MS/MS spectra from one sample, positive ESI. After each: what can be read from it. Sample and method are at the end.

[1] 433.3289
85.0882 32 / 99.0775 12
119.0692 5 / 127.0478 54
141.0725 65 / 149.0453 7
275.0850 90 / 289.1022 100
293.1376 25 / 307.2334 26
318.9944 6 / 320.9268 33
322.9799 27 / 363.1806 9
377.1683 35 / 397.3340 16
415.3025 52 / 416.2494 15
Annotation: Best ion formula, uncertain: C27H45O4+. A better scan would help confirm this. Much of the strong signal is not assigned to this ion. RT = 30.3 min

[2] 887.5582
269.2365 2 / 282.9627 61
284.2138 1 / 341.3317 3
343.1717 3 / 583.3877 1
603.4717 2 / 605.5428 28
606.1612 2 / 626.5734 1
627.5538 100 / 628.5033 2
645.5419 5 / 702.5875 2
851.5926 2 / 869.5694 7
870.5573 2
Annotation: Tentatively the lipid PI 38:4 (C47H83O13P, [M+H]+). A better scan would help confirm this. RT = 29.8 min

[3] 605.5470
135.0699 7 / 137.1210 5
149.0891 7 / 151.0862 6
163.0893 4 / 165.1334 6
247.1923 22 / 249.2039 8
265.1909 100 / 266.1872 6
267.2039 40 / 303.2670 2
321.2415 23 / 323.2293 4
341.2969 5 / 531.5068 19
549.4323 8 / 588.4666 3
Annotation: Ion formula C39H73O4+; adduct and structure open. A better scan would help confirm this. RT = 29.2 min

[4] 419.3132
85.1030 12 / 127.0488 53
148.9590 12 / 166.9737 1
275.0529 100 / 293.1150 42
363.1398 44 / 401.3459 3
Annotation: Ion formula C26H43O4+; adduct and structure open. A better scan would help confirm this. Much of the strong signal is not assigned to this ion. RT = 29.3 min

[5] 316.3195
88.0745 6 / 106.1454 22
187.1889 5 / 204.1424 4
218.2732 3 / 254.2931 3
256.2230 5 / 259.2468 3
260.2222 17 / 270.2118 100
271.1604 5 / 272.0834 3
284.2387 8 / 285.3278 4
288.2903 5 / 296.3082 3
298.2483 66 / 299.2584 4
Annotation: Best ion formula, uncertain: C19H42NO2+. RT = 30.0 min

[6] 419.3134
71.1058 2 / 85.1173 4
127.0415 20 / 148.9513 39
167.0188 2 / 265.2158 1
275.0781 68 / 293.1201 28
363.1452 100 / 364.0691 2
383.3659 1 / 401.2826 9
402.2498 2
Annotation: Ion formula C26H43O4+; adduct and structure open. A better scan would help confirm this. Much of the strong signal is not assigned to this ion. RT = 30.4 min

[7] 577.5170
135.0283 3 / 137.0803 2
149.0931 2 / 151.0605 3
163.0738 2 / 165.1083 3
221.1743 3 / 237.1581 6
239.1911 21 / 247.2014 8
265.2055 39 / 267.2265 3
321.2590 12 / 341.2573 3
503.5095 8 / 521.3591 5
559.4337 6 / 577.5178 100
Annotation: Best ion formula, uncertain: C37H69O4+. A better scan would help confirm this. RT = 28.9 min

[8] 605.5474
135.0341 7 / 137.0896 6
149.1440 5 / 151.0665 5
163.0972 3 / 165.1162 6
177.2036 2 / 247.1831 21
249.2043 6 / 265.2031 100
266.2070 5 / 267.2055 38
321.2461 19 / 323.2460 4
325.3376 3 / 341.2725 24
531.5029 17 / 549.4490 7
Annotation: Ion formula C39H73O4+; adduct and structure open. A better scan would help confirm this. RT = 30.2 min

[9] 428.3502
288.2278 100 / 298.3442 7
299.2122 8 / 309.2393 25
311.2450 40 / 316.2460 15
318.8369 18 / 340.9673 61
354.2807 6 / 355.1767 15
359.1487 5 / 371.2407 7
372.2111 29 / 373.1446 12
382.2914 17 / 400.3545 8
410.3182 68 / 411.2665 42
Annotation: Best ion formula, uncertain: C28H46NO2+. A better scan would help confirm this. Much of the strong signal is not assigned to this ion. RT = 30.0 min

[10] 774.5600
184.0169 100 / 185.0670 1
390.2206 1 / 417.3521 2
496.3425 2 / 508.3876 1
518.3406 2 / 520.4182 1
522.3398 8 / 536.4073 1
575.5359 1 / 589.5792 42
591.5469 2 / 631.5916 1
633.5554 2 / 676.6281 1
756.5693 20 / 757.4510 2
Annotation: Best ion formula, uncertain: C42H81NO9P+. A better scan would help confirm this. RT = 29.4 min

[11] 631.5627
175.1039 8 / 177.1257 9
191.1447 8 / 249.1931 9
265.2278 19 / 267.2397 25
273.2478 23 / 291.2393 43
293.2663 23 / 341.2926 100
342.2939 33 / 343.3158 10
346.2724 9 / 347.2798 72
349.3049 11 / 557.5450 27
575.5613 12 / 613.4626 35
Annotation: Ion formula C41H75O4+; adduct and structure open. A better scan would help confirm this. Much of the strong signal is not assigned to this ion. RT = 29.3 min

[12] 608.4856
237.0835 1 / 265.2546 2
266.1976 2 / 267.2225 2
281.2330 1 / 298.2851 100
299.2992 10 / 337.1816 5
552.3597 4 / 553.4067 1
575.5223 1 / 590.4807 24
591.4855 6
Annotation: Tentative formulas, best first: C36H66NO6+, score 0.24. RT = 30.2 min

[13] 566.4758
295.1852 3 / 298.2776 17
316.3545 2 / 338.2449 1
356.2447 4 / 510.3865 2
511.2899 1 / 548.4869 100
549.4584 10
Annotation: Best ion formula, uncertain: C34H64NO5+. A better scan would help confirm this. RT = 29.7 min

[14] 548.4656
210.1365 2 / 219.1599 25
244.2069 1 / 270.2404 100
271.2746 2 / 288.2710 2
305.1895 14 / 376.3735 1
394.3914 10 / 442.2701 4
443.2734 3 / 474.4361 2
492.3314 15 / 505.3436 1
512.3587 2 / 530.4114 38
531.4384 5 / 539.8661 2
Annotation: Best ion formula, uncertain: C34H62NO4+. A better scan would help confirm this. RT = 30.6 min

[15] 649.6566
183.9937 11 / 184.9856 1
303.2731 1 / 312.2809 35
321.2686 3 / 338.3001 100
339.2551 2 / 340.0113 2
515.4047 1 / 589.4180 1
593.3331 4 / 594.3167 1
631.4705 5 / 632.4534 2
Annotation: Best ion formula, uncertain: C42H85N2O2+. A better scan would help confirm this. RT = 29.5 min

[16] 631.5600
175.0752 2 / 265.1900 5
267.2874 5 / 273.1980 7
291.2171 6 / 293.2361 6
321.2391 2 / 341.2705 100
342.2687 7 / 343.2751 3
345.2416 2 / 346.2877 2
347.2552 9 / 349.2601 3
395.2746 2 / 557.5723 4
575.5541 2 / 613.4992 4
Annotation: Best ion formula, uncertain: C41H75O4+. A better scan would help confirm this. RT = 30.3 min

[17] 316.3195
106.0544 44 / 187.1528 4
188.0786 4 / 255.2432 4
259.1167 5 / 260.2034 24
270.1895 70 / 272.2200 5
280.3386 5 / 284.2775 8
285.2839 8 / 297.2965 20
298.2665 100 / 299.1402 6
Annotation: Best ion formula, uncertain: C19H42NO2+. A better scan would help confirm this. RT = 28.9 min

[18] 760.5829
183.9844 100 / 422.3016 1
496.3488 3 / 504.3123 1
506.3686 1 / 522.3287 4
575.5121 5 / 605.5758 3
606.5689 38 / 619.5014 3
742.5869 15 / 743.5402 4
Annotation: Best ion formula, uncertain: C42H83NO8P+. A better scan would help confirm this. Much of the strong signal is not assigned to this ion. RT = 29.8 min

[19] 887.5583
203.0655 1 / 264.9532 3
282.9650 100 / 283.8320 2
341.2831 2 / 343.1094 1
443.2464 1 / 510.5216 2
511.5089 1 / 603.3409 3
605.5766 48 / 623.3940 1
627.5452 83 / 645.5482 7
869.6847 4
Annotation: Ion formula C45H85NaO13P+; adduct and structure open. Likely class: Glycerophospholipids. A better scan would help confirm this. RT = 28.7 min

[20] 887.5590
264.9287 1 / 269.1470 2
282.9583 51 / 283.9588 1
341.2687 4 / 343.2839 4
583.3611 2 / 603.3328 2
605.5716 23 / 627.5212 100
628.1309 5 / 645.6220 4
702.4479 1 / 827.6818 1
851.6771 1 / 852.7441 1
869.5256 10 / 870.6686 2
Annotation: Likely formula C45H85O13P ([M+Na]+, ion C45H85NaO13P+). A better scan would help confirm this. RT = 30.8 min

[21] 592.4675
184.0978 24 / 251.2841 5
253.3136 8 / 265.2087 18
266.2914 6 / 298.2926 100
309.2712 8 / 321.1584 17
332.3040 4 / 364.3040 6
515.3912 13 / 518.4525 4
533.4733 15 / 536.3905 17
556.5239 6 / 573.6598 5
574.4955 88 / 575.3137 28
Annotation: Ion formula C32H67NO6P+; adduct and structure open. A better scan would help confirm this. RT = 30.6 min

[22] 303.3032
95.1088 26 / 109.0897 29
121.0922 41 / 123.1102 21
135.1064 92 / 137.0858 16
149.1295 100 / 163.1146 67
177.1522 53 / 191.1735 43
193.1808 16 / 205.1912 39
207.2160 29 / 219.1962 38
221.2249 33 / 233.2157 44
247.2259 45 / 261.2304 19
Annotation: Ion formula C22H39+; adduct and structure open. A better scan would help confirm this. Much of the strong signal is not assigned to this ion. RT = 29.1 min

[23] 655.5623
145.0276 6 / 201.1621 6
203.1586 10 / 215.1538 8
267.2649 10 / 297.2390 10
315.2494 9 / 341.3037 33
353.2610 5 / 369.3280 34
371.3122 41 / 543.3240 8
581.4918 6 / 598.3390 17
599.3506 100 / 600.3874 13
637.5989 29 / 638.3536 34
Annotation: Ion formula C43H75O4+; adduct and structure open. A better scan would help confirm this. Much of the strong signal is not assigned to this ion. RT = 30.1 min

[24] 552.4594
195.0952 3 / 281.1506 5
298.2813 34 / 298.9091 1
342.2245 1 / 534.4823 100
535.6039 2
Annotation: Best ion formula, uncertain: C33H62NO5+. A better scan would help confirm this. RT = 29.0 min

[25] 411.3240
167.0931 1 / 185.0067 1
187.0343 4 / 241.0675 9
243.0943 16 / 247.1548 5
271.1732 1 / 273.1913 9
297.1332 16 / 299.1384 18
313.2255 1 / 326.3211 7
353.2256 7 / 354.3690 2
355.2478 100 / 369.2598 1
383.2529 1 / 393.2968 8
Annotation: Ion formula C28H43O2+; adduct and structure open. A better scan would help confirm this. Much of the strong signal is not assigned to this ion. RT = 29.9 min

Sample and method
Organism: Homo sapiens
Mass spectrometer: LTQ Orbitrap Velos
Preparation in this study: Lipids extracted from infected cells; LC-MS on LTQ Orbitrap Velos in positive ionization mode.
Sample metadata: time: 72 h post-infection; dose: MOI 5; material: cells; method: lipidomics, positive ionization, LTQ Orbitrap Velos; strain: 2B4; treatment: icSARS-CoV delta ORF6 mutant infection
Title: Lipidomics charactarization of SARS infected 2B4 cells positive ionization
